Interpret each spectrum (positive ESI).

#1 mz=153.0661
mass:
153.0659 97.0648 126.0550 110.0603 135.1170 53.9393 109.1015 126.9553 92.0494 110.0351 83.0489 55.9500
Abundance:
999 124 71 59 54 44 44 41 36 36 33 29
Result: C7H9N2O2+; most likely C7H8N2O2 as [M+H]+. No structure assigned. (p = 0.70). Retention time: 64 s.
Chance of each structure for C7H8N2O2 [M+H]+: N1-Methyl-2-pyridone-5-carboxamide, Cn1cc(C(N)=O)ccc1=O (0.30) | none of these (0.70)
Peaks: 153.0659 C7H9N2O2+ precursor | 126.0550 C6H8NO2+ (HCN lost) | 110.0603 C6H8NO+ (HNCO lost) | 110.0351 C6H6O2+• | 97.0648 C6H9O+ (CN2O lost) | 92.0494 C6H6N+ (CH3NO2 lost) | 83.0489 C5H7O+ (C2H2N2O lost)

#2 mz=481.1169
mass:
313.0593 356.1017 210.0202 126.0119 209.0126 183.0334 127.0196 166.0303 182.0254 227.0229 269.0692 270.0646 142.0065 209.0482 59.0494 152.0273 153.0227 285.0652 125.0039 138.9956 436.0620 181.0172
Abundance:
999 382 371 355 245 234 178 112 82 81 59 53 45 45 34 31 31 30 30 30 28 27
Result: Reads as iron adduct ion (FeC18H32NO8Cl+). (p = 0.67). Retention time: 202 s.

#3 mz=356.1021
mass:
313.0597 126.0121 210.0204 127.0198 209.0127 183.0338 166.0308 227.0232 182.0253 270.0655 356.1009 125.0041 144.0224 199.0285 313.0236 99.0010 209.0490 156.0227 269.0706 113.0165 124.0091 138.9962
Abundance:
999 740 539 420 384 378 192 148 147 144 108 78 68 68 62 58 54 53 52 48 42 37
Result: Tentatively CC1NC(=O)C1NC(=O)C(=NOC(C)(C)C(=O)O)c1csc(N)n1 (C13H17N5O5S, [M+H]+). Likely class: Lactams. (p = 0.68). Retention time: 202 s.
Chance of each structure for C13H17N5O5S [M+H]+: CC1NC(=O)C1NC(=O)C(=NOC(C)(C)C(=O)O)c1csc(N)n1 (0.68) | none of these (0.32)
Peaks: 356.1009 C13H18N5O5S+ precursor | 313.0597 C11H13N4O5S+ (C2H5N lost) | 270.0655 C9H12N5O3S+ (C4H6O2 lost) | 269.0706 C10H13N4O3S+ (C3H5NO2 lost) | 227.0232 C7H7N4O3S+ (C6H11NO2 lost) | 210.0204 C7H6N4O2S+• | 209.0490 C8H9N4OS+ (C5H9NO4 lost) | 209.0127 C7H5N4O2S+ (C6H13NO3 lost) | 199.0285 C6H7N4O2S+ (C7H11NO3 lost) | 183.0338 C6H7N4OS+ (C7H11NO4 lost) | 182.0253 C6H6N4OS+• | 156.0227 C5H6N3OS+ | 144.0224 C4H6N3OS+ | 127.0198 C4H5N3S+• | 126.0121 C4H4N3S+ | 113.0165 C4H5N2S+ | 99.0010 C3H3N2S+

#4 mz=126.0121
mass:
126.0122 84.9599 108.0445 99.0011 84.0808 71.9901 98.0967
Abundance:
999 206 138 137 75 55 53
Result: Composition C4H4N3S+; not identified further. May be an in-source fragment. Retention time: 204 s.

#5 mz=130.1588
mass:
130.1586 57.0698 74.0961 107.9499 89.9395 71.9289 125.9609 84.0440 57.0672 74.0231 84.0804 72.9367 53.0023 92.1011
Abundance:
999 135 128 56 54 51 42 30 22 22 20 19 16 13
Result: Composition C8H20N+; not identified further. Retention time: 215 s.

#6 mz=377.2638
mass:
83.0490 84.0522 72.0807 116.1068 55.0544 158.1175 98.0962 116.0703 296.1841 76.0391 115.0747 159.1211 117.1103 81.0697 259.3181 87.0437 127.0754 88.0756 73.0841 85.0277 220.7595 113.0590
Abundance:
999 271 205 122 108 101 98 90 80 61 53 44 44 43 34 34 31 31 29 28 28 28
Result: Small ions: 158.1175 C8H16NO2+, 116.1068 C6H14NO+, 116.0703 C5H10NO2+, 98.0962 C6H12N+, 83.0490 C5H7O+, 76.0391 C2H6NO2+, 72.0807 C4H10N+, 55.0544 C4H7+. Formula candidates: C18H37N2O6+ (79% of fragment height). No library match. Retention time: 260 s.

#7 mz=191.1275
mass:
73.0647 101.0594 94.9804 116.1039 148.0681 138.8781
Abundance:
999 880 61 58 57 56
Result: C9H19O4+; most likely C9H18O4 as [M+H]+. No structure assigned. (p = 0.88). Retention time: 298 s.
Chance of each structure for C9H18O4 [M+H]+: 1-(1-methoxypropan-2-yloxy)propan-2-yl acetate, COCC(C)OCC(C)OC(C)=O (0.43) | 2-(2-methoxypropoxy)propyl acetate, COC(C)COC(C)COC(C)=O (0.12) | none of these (0.45)
Peaks: 101.0594 C5H9O2+ (C4H10O2 lost) | 73.0647 C4H9O+ (C5H10O3 lost)

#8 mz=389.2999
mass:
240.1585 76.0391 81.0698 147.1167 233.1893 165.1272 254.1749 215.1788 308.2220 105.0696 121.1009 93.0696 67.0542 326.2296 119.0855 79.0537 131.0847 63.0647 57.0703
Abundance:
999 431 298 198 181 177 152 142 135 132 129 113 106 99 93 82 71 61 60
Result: Small ions: 165.1272 C11H17O+, 147.1167 C11H15+, 131.0847 C10H11+, 121.1009 C9H13+, 119.0855 C9H11+, 105.0696 C8H9+, 93.0696 C7H9+, 81.0698 C6H9+, 79.0537 C6H7+, 76.0391 C2H6NO2+, 67.0542 C5H7+, 57.0703 C4H9+. Formula candidates: C20H41N2O5+ (64% of fragment height). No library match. Retention time: 311 s.

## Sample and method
Organism or sample type: Homo sapiens
MS platform: Q Exactive
Run details: clinical group: cystic fibrosis
Project: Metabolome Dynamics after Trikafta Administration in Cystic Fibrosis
